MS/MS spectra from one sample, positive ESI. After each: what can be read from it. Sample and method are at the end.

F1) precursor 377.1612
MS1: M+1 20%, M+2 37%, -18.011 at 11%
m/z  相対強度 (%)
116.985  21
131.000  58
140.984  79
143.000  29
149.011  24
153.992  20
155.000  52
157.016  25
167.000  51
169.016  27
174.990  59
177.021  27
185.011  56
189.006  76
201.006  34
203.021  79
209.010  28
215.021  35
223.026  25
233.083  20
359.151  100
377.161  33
Likely metal adduct ion. Estimated probability 0.64. Retention 9.0 min. Collision energy 40.

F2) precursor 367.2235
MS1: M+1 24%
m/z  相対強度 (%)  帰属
57.070  1
67.054  1
69.070  2  C5H9+
71.049  1
85.028  35  C4H5O2+
208.949  2
303.754  1
349.213  38  C22H30NaO2+
367.224  100  precursor
Tentative composition C22H32NaO3+. Estimated probability 0.66. Retention 9.0 min. Collision energy 40.

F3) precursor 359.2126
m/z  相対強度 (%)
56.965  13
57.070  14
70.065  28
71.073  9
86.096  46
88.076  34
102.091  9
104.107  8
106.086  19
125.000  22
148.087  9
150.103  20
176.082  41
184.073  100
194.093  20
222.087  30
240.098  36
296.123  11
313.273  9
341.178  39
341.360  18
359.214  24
Likely multiply charged ion. Another ion of the same compound would help confirm this. Estimated probability 0.90. The spectrum may be mixed. Retention 9.0 min. Collision energy 40.

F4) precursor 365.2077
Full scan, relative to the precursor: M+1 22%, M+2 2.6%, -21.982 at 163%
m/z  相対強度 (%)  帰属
67.054  1  C5H7+
81.070  1  C6H9+
85.028  1  C4H5O2+
91.054  1  C7H7+
95.086  1  C7H11+
333.152  1
347.194  1
351.162  1
365.208  100  precursor
Tentative composition C22H30NaO3+. Estimated probability 0.62. Retention 8.9 min. Collision energy 40.
Possible structures for C22H30O3 [M+Na]+ (probability): megestrol, CC(=O)C1(O)CCC2C3C=C(C)C4=CC(=O)CCC4(C)C3CCC21C: 0.11; not listed: 0.89

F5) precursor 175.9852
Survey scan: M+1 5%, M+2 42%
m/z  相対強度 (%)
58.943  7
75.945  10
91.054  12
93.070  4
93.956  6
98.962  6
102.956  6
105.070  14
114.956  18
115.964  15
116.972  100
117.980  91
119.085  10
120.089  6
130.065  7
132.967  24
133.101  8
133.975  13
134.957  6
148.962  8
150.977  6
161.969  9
Likely inorganic or metal-containing ion. Estimated probability 0.80. Retention 9.0 min. Collision energy 40.

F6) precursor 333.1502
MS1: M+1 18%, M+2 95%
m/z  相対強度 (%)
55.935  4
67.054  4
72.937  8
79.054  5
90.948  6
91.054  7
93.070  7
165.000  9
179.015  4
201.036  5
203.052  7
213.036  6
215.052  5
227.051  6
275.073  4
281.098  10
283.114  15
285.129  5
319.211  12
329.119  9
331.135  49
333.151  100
By mass alone: 93.070 C7H9+, 91.054 C7H7+, 79.054 C6H7+, 67.054 C5H7+. Formula: undetermined. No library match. Retention 8.9 min. Collision energy 40.

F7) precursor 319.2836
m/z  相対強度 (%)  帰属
57.070  35  C4H9+
59.049  17  C3H7O+
67.054  49  C5H7+
69.070  35  C5H9+
73.065  18  C4H9O+
79.054  33  C6H7+
81.033  20  C5H5O+
81.070  37  C6H9+
87.080  31  C5H11O+
91.054  28  C7H7+
93.070  29  C7H9+
95.049  20  C6H7O+
95.085  17  C7H11+
105.070  24  C8H9+
107.086  22  C8H11+
109.101  37  C8H13+
117.070  20
119.085  18  C9H11+
131.086  23
133.101  18  C10H13+
151.112  39  C10H15O+
301.213  100
Tentative composition C18H39O4+. The call may need more than this one scan. Estimated probability 0.56. The spectrum may be mixed. Retention 9.0 min. Collision energy 40.
Possible structures for C18H38O4 [M+H]+ (probability): Triethylene Glycol Monododecyl Ether, CCCCCCCCCCCCOCCOCCOCCO: 0.30; not listed: 0.70

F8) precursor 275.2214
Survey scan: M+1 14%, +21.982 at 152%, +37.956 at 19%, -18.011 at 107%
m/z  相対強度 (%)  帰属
55.054  21  C4H7+
67.054  56  C5H7+
69.070  37  C5H9+
79.054  73  C6H7+
81.033  47  C5H5O+
81.070  69  C6H9+
83.086  14  C6H11+
91.054  43  C7H7+
93.070  100  C7H9+
95.049  40  C6H7O+
95.085  37  C7H11+
105.070  37  C8H9+
107.085  54  C8H11+
109.101  18  C8H13+
119.086  24  C9H11+
121.101  25  C9H13+
133.101  24  C10H13+
135.117  27  C10H15+
147.117  26  C11H15+
149.132  20  C11H17+
151.112  36  C10H15O+
161.132  22  C12H17+
Tentative composition C15H31O4+. Estimated probability 0.80. Retention 8.9 min. Collision energy 40.

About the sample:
Sample origin: Homo sapiens
Acquired on: Thermo Q Exactive HF-X Orbitrap
Run details: treatment: beta-glucan; method: reversed phase C18, positive mode; material: monocytes (cultured cells); chromatography: Reversed phase; ACQUITY UPLC BEH C18 (100 x 2.1mm,1.7um); sample source: Cultured cells
Title: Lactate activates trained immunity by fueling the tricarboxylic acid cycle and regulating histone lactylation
